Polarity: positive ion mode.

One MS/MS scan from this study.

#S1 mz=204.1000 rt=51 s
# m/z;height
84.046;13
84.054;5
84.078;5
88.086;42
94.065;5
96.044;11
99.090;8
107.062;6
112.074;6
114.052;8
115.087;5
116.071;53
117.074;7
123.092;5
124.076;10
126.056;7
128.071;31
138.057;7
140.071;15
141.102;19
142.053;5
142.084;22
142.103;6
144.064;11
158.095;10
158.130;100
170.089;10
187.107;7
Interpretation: Best ion formula, uncertain: C7H14N3O4+. The call may need more than this one scan.
